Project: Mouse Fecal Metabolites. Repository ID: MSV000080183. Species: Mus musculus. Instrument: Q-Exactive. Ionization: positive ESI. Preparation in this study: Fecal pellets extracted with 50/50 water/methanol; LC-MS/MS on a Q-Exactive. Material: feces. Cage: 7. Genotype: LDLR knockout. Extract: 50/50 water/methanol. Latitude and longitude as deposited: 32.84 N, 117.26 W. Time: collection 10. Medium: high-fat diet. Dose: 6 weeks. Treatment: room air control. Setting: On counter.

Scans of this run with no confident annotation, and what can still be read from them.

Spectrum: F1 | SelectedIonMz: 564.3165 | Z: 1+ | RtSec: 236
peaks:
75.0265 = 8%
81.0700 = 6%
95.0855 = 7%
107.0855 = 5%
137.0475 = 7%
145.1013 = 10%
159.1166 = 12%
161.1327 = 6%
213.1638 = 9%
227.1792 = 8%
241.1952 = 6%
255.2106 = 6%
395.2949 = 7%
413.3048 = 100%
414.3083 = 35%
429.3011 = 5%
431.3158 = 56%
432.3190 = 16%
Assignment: C27H50NO9S+; most likely C27H46O9S as [M+NH4]+. No structure assigned.

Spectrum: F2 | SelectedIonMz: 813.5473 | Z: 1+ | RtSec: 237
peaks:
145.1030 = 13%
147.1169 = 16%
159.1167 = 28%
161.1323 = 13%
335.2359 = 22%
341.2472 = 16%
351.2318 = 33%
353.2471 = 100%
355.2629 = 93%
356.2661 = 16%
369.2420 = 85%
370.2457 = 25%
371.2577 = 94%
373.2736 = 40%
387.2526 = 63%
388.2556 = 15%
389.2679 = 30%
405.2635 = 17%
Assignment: Tentative composition C48H77O10+. A better scan would help confirm this.
Peak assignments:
- 405.2635 = C24H37O5+
- 389.2679 = C24H37O4+
- 387.2526 = C24H35O4+
- 373.2736 = C24H37O3+
- 371.2577 = C24H35O3+
- 369.2420 = C24H33O3+
- 355.2629 = C24H35O2+
- 353.2471 = C24H33O2+
- 351.2318 = C24H31O2+
- 341.2472 = C23H33O2+
- 335.2359 = C24H31O+
- 161.1323 = C12H17+
- 159.1167 = C12H15+
- 147.1169 = C11H15+

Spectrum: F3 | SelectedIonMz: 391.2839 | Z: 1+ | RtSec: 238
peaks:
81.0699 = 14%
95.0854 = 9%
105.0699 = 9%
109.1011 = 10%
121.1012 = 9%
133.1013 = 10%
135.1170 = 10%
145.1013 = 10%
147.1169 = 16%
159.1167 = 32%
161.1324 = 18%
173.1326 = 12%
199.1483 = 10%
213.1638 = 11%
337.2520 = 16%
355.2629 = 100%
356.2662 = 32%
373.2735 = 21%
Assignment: [M+H-H2O]+ of C24H40O5; probably cholic acid, CC(CCC(=O)O)C1CCC2C3C(O)CC4CC(O)CCC4(C)C3CC(O)C12C or a near isomer.
Chance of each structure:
- cholic acid, CC(CCC(=O)O)C1CCC2C3C(O)CC4CC(O)CCC4(C)C3CC(O)C12C as [M+H-H2O]+, p=0.35
- CC(CCC(=O)O)C1CCC2C3CCC4CC(O)CCC4(C)C34OC4CC12C as [M+H]+, p=0.04
- 3beta-Hydroxy-11-oxo-5beta-cholan-24-oic Acid, CC(CCC(=O)O)C1CCC2C3CCC4CC(O)CCC4(C)C3C(=O)CC12C as [M+H]+, p=0.04
- CC(CCC(=O)O)C1CCC2C3C(O)CC4CC(O)CCC4(C)C3C(O)CC12C as [M+H-H2O]+, p=0.04
- 3alpha,12alpha,15alpha-Trihydroxy-5beta-cholan-24-oic Acid, CC(CCC(=O)O)C1CC(O)C2C3CCC4CC(O)CCC4(C)C3CC(O)C12C as [M+H-H2O]+, p=0.04
- other, p=0.49
Peak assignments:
- 373.2735 = C24H37O3+ (loss of H2O)
- 355.2629 = C24H35O2+ (loss of 2 H2O)
- 337.2520 = C24H33O+ (loss of 3 H2O)
- 213.1638 = C16H21+ (loss of C8H18O4)
- 199.1483 = C15H19+ (loss of C9H20O4)
- 173.1326 = C13H17+
- 161.1324 = C12H17+
- 159.1167 = C12H15+
- 147.1169 = C11H15+
- 145.1013 = C11H13+
- 135.1170 = C10H15+
- 133.1013 = C10H13+
- 121.1012 = C9H13+
- 109.1011 = C8H13+
- 105.0699 = C8H9+
- 95.0854 = C7H11+
- 81.0699 = C6H9+

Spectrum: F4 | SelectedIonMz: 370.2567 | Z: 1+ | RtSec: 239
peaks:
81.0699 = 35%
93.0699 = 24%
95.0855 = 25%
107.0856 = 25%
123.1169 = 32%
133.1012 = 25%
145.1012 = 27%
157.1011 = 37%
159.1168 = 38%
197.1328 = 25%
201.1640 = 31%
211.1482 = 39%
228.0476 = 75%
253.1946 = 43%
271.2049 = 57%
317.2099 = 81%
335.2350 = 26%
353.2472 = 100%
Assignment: C20H36NO5+; most likely C20H32O5 as [M+NH4]+. No structure assigned.
Peak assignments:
- 317.2099 = C20H29O3+ (loss of 2 H2O + NH3)
- 271.2049 = C19H27O+ (loss of CH9NO4)
- 253.1946 = C19H25+ (loss of CH11NO5)
- 201.1640 = C15H21+ (loss of C5H15NO5)
- 197.1328 = C15H17+ (loss of C5H19NO5)
- 159.1168 = C12H15+
- 157.1011 = C12H13+
- 145.1012 = C11H13+
- 133.1012 = C10H13+
- 123.1169 = C9H15+
- 107.0856 = C8H11+
- 95.0855 = C7H11+
- 93.0699 = C7H9+
- 81.0699 = C6H9+

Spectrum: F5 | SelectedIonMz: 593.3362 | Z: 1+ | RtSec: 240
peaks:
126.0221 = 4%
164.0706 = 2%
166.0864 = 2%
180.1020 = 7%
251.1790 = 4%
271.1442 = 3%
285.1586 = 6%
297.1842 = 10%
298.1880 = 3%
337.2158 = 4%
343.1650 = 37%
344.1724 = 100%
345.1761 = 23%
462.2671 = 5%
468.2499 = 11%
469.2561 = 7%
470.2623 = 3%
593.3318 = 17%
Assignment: [M+H]+ of C33H44N4O6; best candidate, uncertain: Urobilinogen, CCC1=C(C)C(Cc2[nH]c(Cc3[nH]c(CC4NC(=O)C(C)=C4CC)c(C)c3CCC(=O)O)c(CCC(=O)O)c2C)NC1=O.
Chance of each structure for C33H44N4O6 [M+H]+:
- Urobilinogen, CCC1=C(C)C(Cc2[nH]c(Cc3[nH]c(CC4NC(=O)C(C)=C4CC)c(C)c3CCC(=O)O)c(CCC(=O)O)c2C)NC1=O, p=0.53
- CCC=C(C)C(CC1=NC(=Cc2[nH]c(CC3NC(=O)C(C)=C3CC)c(C)c2CCC(=O)O)C(CCC(=O)O)=C1C)NC=O, p=0.08
- CCC1=C(C)C(Cc2[nH]c(Cc3[nH]c(CC4NC(=O)C(CC)=C4C)c(C)c3CCC(=O)O)c(CCC(=O)O)c2C)NC1=O, p=0.04
- other, p=0.35
Peak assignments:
- 593.3318 = C33H45N4O6+ (precursor)
- 469.2561 = C28H37O6+ (loss of C5H8N4)
- 468.2499 = C26H34N3O5+ (loss of C7H11NO)
- 344.1724 = C19H24N2O4+•
- 343.1650 = C19H23N2O4+
- 297.1842 = C20H25O2+
- 285.1586 = C17H21N2O2+
- 180.1020 = C10H14NO2+

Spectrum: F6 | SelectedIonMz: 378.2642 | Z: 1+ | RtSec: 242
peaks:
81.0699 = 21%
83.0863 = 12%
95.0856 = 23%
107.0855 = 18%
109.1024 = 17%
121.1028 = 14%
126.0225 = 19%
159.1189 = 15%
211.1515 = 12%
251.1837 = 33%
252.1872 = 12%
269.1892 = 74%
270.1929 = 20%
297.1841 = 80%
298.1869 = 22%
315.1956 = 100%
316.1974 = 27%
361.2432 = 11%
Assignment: C22H36NO4+; most likely C22H32O4 as [M+NH4]+. No structure assigned.
Peak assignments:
- 315.1956 = C20H27O3+ (loss of C2H9NO)
- 297.1841 = C20H25O2+ (loss of C2H11NO2)
- 269.1892 = C19H25O+ (loss of C3H11NO3)
- 107.0855 = C8H11+
- 95.0856 = C7H11+
- 83.0863 = C6H11+
- 81.0699 = C6H9+

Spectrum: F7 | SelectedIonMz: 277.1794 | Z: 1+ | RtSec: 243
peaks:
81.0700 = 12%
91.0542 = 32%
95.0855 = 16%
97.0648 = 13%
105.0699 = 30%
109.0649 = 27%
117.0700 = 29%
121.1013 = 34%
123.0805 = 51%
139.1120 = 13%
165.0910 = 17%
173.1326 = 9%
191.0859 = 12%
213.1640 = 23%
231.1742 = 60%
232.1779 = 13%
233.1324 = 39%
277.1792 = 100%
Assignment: Precursor loses CH2O2 to 231.1742, CH2O2 + H2O to 213.1640. Low-mass fragments fit 173.1326 C13H17+, 121.1013 C9H13+, 117.0700 C9H9+, 105.0699 C8H9+, 95.0855 C7H11+, 91.0542 C7H7+, 81.0700 C6H9+. Formula: undetermined. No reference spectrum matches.

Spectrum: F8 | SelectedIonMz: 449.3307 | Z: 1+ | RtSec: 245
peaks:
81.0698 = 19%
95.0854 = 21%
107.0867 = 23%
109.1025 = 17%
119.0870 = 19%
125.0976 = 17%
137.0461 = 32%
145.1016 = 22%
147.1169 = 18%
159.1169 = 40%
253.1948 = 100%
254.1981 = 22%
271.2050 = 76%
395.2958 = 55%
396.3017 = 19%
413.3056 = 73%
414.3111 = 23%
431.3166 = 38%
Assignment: Low-mass fragments fit 159.1169 C12H15+, 147.1169 C11H15+, 145.1016 C11H13+, 95.0854 C7H11+, 81.0698 C6H9+. Formula: undetermined. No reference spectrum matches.

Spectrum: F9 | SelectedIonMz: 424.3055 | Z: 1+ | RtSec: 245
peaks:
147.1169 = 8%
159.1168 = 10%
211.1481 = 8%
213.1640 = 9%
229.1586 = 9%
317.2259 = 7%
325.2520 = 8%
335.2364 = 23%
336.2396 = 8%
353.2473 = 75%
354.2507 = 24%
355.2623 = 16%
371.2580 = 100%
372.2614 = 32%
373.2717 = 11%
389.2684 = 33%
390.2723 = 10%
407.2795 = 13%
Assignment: [M+NH4]+ of C24H38O5; probably 3-alpha-7-beta-12-keto, CC(CCC(=O)O)C1CCC2C3C(O)CC4CC(O)CCC4(C)C3CC(=O)C12C or a near isomer.
Chance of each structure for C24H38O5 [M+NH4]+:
- 3-alpha-7-beta-12-keto, CC(CCC(=O)O)C1CCC2C3C(O)CC4CC(O)CCC4(C)C3CC(=O)C12C, p=0.46
- CC(CCC(=O)O)C1CCC2C3C(=O)C(O)C4CC(O)CCC4(C)C3CCC12C, p=0.05
- 3alpha,12beta-Dihydroxy-11-oxo-5beta-cholan-24-oic Acid, CC(CCC(=O)O)C1CCC2C3CCC4CC(O)CCC4(C)C3C(=O)C(O)C12C, p=0.04
- CC(CCC(=O)O)C1CCC2C3OC(=O)CC4CC(O)CCC4(C)C3CCC12C, p=0.03
- CC(CCC(=O)O)C1CC(=O)C2C3CCC4CC(O)CCC4(C)C3CC(O)C12C, p=0.03
- other, p=0.39
Peak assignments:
- 407.2795 = C24H39O5+ (loss of NH3)
- 389.2684 = C24H37O4+ (loss of H2O + NH3)
- 371.2580 = C24H35O3+ (loss of 2 H2O + NH3)
- 353.2473 = C24H33O2+ (loss of H9NO3)
- 335.2364 = C24H31O+ (loss of H11NO4)
- 325.2520 = C23H33O+ (loss of CH9NO4)
- 229.1586 = C16H21O+ (loss of C8H21NO4)
- 213.1640 = C16H21+
- 211.1481 = C16H19+
- 159.1168 = C12H15+
- 147.1169 = C11H15+

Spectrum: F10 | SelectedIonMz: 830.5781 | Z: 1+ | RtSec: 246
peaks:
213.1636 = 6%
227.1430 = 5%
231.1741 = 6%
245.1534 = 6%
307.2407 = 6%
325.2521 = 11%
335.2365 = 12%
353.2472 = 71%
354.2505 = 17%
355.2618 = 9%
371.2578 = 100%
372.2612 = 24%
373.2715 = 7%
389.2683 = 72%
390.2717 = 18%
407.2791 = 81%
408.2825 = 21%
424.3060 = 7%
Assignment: [2M+NH4]+ of C24H38O5; probably 3-Dehydrocholic acid, CC(CCC(=O)O)C1CCC2C3C(O)CC4CC(=O)CCC4(C)C3CC(O)C12C or a near isomer. This ion alone may not settle the call.
Peak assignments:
- 424.3060 = C24H42NO5+
- 407.2791 = C24H39O5+
- 389.2683 = C24H37O4+
- 373.2715 = C24H37O3+
- 371.2578 = C24H35O3+
- 355.2618 = C24H35O2+
- 353.2472 = C24H33O2+
- 335.2365 = C24H31O+
- 325.2521 = C23H33O+
- 307.2407 = C23H31+
- 245.1534 = C16H21O2+
- 231.1741 = C16H23O+
- 227.1430 = C16H19O+
- 213.1636 = C16H21+

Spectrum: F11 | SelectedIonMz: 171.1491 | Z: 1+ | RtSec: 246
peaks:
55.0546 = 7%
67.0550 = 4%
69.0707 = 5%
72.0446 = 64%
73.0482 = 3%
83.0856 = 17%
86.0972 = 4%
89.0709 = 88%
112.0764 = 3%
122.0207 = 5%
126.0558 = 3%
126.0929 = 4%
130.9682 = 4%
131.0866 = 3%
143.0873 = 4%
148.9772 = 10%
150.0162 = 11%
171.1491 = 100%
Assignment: [M+H]+ of C9H18N2O; best candidate, uncertain: 3-Cyclohexyl-1,1-dimethylurea, CN(C)C(=O)NC1CCCCC1.
Chance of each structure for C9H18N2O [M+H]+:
- 3-Cyclohexyl-1,1-dimethylurea, CN(C)C(=O)NC1CCCCC1, p=0.62
- other, p=0.38
Peak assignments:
- 171.1491 = C9H19N2O+ (precursor)
- 89.0709 = C3H9N2O+ (loss of C6H10)
- 86.0972 = C5H12N+ (loss of C4H7NO)
- 83.0856 = C6H11+ (loss of C3H8N2O)
- 72.0446 = C3H6NO+ (loss of C6H13N)
- 69.0707 = C5H9+ (loss of C4H10N2O)
- 67.0550 = C5H7+ (loss of C4H12N2O)
- 55.0546 = C4H7+ (loss of C5H12N2O)

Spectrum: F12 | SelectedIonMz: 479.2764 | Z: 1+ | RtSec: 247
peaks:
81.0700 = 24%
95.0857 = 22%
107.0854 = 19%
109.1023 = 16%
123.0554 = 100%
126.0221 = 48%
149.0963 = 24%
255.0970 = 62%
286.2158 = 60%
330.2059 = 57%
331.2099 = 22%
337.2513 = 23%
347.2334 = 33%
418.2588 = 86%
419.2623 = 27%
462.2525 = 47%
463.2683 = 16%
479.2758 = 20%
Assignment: Tentative composition C25H39N2O7+.
Peak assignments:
- 479.2758 = C25H39N2O7+ (precursor)
- 418.2588 = C24H36NO5+ (loss of CH3NO2)
- 347.2334 = C20H31N2O3+ (loss of C5H8O4)
- 337.2513 = C24H33O+ (loss of CH6N2O6)
- 330.2059 = C20H28NO3+ (loss of C5H11NO4)
- 286.2158 = C19H28NO+ (loss of C6H11NO6)
- 255.0970 = C11H15N2O5+
- 149.0963 = C10H13O+
- 123.0554 = C6H7N2O+
- 107.0854 = C8H11+
- 95.0857 = C7H11+
- 81.0700 = C6H9+

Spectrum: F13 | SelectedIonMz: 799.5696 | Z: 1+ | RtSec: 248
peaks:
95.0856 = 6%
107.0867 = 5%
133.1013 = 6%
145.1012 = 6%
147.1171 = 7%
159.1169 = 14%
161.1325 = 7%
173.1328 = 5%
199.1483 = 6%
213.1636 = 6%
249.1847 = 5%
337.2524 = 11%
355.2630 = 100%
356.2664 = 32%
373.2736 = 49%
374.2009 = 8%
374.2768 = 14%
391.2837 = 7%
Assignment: Tentative composition C48H79O9+. This ion alone may not settle the call.
Peak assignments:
- 391.2837 = C24H39O4+
- 373.2736 = C24H37O3+
- 355.2630 = C24H35O2+
- 337.2524 = C24H33O+
- 249.1847 = C16H25O2+
- 213.1636 = C16H21+
- 199.1483 = C15H19+
- 173.1328 = C13H17+
- 161.1325 = C12H17+
- 159.1169 = C12H15+
- 147.1171 = C11H15+
- 145.1012 = C11H13+
- 133.1013 = C10H13+
- 95.0856 = C7H11+

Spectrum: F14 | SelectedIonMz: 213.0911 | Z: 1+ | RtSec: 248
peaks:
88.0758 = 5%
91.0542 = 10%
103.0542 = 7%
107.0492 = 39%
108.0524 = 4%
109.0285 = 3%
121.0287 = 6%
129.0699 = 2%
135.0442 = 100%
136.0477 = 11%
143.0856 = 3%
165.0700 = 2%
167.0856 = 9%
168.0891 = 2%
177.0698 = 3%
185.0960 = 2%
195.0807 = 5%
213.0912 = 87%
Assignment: [M+H]+ of C14H12O2; best candidate, uncertain: Pinosylvin, Oc1cc(O)cc(C=Cc2ccccc2)c1.
Chance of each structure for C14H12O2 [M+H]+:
- Pinosylvin, Oc1cc(O)cc(C=Cc2ccccc2)c1, p=0.62
- 2-phenyl-2,3-dihydro-1-benzofuran-4-ol, Oc1cccc2c1CC(c1ccccc1)O2, p=0.04
- other, p=0.34
Peak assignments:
- 213.0912 = C14H13O2+ (precursor)
- 195.0807 = C14H11O+ (loss of H2O)
- 167.0856 = C13H11+ (loss of CH2O2)
- 135.0442 = C8H7O2+ (loss of C6H6)
- 121.0287 = C7H5O2+ (loss of C7H8)
- 107.0492 = C7H7O+ (loss of C7H6O)
- 103.0542 = C8H7+ (loss of C6H6O2)
- 91.0542 = C7H7+ (loss of C7H6O2)

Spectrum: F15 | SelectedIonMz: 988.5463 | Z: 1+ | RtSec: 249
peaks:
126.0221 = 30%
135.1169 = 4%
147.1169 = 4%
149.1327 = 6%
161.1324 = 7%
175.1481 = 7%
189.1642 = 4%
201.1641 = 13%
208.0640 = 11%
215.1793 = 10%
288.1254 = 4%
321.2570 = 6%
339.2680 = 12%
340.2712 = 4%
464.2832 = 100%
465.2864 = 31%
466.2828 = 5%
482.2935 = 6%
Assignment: Low-mass fragments fit 161.1324 C12H17+, 149.1327 C11H17+. Formula: undetermined. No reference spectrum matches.

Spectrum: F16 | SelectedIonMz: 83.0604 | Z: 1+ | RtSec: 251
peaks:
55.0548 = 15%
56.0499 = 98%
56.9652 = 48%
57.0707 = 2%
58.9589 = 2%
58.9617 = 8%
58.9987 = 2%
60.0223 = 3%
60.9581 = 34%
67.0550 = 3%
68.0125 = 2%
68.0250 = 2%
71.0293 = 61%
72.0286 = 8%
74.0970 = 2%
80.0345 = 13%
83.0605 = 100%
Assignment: Ion formula C4H7N2+; adduct and structure open. A better scan would help confirm this.

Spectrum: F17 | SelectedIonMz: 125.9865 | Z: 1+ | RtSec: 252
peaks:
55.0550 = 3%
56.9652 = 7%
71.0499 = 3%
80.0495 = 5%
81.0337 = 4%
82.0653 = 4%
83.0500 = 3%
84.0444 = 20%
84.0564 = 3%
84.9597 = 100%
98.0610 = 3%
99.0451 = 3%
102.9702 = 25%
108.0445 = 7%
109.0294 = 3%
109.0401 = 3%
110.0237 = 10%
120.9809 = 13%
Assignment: Likely calcium adduct ion: CaC3H4NO2+.

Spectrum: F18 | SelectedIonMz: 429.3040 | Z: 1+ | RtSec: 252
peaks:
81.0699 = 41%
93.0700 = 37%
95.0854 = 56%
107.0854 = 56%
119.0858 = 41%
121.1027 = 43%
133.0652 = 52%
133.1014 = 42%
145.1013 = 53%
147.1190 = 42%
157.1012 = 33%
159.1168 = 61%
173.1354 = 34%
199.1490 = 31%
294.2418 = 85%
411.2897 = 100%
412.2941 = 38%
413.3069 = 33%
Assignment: Tentative composition C21H41N4O5+. The call may need more than this one scan.
Peak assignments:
- 294.2418 = C18H32NO2+ (loss of C3H9N3O3)
- 199.1490 = C15H19+
- 159.1168 = C12H15+
- 157.1012 = C12H13+
- 145.1013 = C11H13+
- 133.1014 = C10H13+
- 133.0652 = C9H9O+
- 119.0858 = C9H11+
- 107.0854 = C8H11+
- 95.0854 = C7H11+
- 93.0700 = C7H9+
- 81.0699 = C6H9+

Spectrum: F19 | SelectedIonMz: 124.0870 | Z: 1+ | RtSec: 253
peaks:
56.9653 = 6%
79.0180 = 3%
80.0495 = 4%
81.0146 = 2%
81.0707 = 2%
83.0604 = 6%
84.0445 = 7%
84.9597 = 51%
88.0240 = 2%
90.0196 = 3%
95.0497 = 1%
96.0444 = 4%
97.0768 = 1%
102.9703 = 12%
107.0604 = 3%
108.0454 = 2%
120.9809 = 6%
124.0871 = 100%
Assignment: Tentative composition C6H10N3+. The call may need more than this one scan.

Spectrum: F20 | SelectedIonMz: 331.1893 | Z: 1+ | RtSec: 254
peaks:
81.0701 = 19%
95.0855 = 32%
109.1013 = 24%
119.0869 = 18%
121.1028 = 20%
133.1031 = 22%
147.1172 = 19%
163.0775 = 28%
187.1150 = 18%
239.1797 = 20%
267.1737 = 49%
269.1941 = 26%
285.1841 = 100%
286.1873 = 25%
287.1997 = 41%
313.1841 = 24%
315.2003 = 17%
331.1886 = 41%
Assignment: Ion formula C20H27O4+; adduct and structure open. A better scan would help confirm this.

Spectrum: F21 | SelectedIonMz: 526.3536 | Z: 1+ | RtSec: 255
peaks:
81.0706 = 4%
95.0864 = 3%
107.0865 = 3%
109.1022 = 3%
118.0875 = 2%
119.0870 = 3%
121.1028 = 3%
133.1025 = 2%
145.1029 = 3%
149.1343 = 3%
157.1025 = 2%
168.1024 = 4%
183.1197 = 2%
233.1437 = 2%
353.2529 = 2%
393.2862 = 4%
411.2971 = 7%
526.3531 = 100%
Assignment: Tentative composition C32H48NO5+. This ion alone may not settle the call.
Peak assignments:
- 526.3531 = C32H48NO5+ (precursor)
- 411.2971 = C23H41NO5+•
- 393.2862 = C23H39NO4+•
- 168.1024 = C9H14NO2+
- 109.1022 = C8H13+
- 107.0865 = C8H11+
- 95.0864 = C7H11+
- 81.0706 = C6H9+

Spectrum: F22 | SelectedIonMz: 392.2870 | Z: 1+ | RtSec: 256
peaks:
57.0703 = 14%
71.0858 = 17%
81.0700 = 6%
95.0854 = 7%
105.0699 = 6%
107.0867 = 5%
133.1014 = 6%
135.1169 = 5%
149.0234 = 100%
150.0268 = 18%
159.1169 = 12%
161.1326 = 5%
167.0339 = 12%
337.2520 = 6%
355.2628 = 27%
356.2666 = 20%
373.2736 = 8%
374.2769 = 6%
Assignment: Ion formula C24H39O4+; adduct and structure open. Class: Steroids and steroid derivatives. What was isolated is the M+1 isotope of that ion.

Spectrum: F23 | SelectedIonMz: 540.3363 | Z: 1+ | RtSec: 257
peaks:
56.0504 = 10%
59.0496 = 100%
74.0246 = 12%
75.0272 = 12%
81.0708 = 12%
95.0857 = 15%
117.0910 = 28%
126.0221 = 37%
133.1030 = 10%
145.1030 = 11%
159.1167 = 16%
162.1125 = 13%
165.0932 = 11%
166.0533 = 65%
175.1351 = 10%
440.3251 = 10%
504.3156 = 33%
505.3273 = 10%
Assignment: Tentative composition C29H50NO6S+.
Peak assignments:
- 504.3156 = C29H46NO4S+ (loss of 2 H2O)
- 175.1351 = C12H17N+•
- 166.0533 = C5H12NO3S+
- 162.1125 = C7H16NO3+
- 159.1167 = C12H15+
- 126.0221 = C2H8NO3S+
- 117.0910 = C6H13O2+
- 95.0857 = C7H11+
- 81.0708 = C6H9+
- 75.0272 = C3H7S+
- 74.0246 = C2H4NO2+
- 59.0496 = C3H7O+
- 56.0504 = C3H6N+

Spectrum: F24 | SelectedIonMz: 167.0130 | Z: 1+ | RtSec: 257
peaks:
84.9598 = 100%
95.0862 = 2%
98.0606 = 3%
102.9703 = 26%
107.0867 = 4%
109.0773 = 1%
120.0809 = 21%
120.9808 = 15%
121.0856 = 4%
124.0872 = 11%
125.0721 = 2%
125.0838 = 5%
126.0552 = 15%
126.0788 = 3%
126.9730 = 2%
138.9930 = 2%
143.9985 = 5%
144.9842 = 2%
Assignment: Likely calcium adduct ion: CaC5H7N2O2+. A better scan would help confirm this.

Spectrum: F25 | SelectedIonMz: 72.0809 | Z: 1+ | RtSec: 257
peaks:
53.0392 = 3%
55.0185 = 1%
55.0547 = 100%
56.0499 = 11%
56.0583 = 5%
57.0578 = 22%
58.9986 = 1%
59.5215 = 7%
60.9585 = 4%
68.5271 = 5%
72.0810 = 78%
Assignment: C4H10N+; most likely C4H9N as [M+H]+. No structure assigned.
Peak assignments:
- 72.0810 = C4H10N+ (precursor)
- 56.0499 = C3H6N+ (loss of CH4)
- 55.0547 = C4H7+ (loss of NH3)
